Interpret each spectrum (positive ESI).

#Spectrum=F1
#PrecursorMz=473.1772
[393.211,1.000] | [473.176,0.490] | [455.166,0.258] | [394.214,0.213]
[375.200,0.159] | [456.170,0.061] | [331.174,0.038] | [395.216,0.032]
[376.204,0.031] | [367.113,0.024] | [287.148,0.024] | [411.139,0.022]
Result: Ion C16H35NaO12P+, likely [M+Na]+ of C16H35O12P; structure open. Likely class: Organic phosphoric acids and derivatives. Elutes at 163 s.
Peak assignments: 375.200 = C16H32NaO8+ loss of H3PO4 | 393.211 = C16H34NaO9+ loss of HPO3 | 455.166 = C16H33NaO11P+ loss of H2O | 473.176 = C16H35NaO12P+ precursor
Structure candidates for C16H35O12P [M+Na]+, most likely first: 0.19 O=P(O)(O)OCCOCCOCCOCCOCCOCCOCCOCCO (in silico) | 0.81 other

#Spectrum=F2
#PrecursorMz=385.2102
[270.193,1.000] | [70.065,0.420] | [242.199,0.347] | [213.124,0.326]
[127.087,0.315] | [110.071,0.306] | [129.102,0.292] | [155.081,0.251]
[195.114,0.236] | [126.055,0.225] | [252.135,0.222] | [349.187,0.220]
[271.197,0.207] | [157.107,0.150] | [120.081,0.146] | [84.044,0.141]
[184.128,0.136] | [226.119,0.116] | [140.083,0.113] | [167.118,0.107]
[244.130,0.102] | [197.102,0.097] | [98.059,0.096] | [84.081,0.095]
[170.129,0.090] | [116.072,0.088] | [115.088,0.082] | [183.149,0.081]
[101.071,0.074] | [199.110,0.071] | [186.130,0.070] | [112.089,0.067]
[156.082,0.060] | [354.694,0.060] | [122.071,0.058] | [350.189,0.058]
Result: Neutral losses: 2 H2O to 349.187. Small ions: 170.129 C8H16N3O+, 167.118 C9H15N2O+, 129.102 C6H13N2O+, 127.087 C6H11N2O+, 126.055 C6H8NO2+, 122.071 C6H8N3+, 120.081 C8H10N+, 101.071 C4H9N2O+, 84.081 C5H10N+, 84.044 C4H6NO+, 70.065 C4H8N+. Elutes at 164 s.

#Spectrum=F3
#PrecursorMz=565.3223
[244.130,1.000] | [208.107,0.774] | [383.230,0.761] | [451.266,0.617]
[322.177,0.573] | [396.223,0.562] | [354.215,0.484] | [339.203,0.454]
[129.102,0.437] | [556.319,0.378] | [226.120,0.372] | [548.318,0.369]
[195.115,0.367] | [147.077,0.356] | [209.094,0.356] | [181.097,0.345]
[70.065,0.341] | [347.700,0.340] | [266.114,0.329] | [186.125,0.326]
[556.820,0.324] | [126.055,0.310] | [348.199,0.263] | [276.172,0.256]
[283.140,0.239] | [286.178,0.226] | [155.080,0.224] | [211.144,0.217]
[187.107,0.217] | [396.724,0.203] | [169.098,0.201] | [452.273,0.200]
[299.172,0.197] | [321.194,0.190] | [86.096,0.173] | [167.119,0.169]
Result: Small ions: 86.096 C5H12N+, 70.065 C4H8N+. Elutes at 169 s.

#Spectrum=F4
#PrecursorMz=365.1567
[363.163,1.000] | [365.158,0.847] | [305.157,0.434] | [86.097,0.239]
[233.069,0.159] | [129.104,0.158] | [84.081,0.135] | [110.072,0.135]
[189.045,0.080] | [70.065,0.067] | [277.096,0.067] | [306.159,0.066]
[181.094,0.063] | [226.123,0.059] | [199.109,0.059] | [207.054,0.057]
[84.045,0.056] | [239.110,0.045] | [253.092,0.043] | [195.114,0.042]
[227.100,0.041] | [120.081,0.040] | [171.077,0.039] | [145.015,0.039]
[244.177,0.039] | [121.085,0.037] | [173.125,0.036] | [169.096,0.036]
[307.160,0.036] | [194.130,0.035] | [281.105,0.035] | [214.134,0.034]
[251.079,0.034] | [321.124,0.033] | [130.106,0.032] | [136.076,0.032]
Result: Small ions: 86.097 C5H12N+, 84.081 C5H10N+, 84.045 C4H6NO+, 70.065 C4H8N+. Elutes at 174 s.

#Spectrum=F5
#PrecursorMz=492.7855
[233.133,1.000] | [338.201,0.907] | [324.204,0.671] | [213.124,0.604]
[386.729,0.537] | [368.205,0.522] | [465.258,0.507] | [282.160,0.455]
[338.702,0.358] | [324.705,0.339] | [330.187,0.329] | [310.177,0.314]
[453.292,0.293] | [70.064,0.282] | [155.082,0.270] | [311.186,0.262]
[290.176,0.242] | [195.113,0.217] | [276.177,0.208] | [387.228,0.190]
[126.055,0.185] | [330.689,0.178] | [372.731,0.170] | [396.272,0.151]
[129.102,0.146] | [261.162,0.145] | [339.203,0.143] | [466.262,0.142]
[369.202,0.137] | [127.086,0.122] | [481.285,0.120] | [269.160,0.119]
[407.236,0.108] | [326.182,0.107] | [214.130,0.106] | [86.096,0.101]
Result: Small ions: 126.055 C6H8NO2+, 86.096 C5H12N+, 70.064 C4H8N+. Elutes at 174 s.

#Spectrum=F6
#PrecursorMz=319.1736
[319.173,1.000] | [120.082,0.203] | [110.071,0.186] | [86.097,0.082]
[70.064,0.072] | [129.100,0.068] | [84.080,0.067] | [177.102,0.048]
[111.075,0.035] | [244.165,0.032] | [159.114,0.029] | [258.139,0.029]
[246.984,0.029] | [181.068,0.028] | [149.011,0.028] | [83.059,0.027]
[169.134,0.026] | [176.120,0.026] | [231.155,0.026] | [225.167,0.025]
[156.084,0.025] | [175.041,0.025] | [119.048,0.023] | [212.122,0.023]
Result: Small ions: 169.134 C9H17N2O+, 120.082 C8H10N+, 110.071 C5H8N3+, 86.097 C5H12N+, 84.080 C5H10N+. Elutes at 176 s.

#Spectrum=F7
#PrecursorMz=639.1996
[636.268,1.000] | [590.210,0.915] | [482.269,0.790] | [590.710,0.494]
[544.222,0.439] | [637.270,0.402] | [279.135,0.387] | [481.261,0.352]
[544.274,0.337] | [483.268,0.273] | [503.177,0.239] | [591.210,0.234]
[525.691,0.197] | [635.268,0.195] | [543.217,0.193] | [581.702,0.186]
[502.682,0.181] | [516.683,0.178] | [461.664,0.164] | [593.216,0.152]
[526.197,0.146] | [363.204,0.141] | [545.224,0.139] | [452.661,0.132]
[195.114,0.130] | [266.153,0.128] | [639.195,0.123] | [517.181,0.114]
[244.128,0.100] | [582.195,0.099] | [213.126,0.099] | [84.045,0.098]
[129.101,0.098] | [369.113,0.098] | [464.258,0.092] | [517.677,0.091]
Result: Small ions: 84.045 C4H6NO+. Elutes at 177 s.

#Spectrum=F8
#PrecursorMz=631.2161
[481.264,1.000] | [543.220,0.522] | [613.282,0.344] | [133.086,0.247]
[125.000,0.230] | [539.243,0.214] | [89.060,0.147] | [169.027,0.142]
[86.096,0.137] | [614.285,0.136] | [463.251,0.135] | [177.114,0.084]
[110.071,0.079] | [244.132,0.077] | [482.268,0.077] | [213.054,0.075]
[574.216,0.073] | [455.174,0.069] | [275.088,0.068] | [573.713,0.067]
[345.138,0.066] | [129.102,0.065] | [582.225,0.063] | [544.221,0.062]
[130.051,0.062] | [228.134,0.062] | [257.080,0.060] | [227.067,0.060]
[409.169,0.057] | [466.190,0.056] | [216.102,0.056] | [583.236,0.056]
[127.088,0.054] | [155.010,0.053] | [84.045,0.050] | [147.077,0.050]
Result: Small ions: 110.071 C5H8N3+, 89.060 C4H9O2+, 86.096 C5H12N+, 84.045 C4H6NO+. Elutes at 177 s.

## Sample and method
Source: Homo sapiens
Mass spectrometer: maXis
Time: time point 2
Treatment: after tooth brushing
Material: saliva
Extract: methanol
Data set: SEED - Saliva Metabolomics
